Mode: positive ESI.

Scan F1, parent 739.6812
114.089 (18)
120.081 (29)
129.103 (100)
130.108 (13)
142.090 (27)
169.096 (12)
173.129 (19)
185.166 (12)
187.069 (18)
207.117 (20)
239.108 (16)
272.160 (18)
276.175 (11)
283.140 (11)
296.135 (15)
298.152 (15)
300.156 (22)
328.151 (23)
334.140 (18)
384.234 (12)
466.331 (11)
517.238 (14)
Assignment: No annotation. tR 4.6 min.

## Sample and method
Acquired on: maXis
Sample metadata: method: RPLC positive mode, maXis impact HD; run type: blank
Title: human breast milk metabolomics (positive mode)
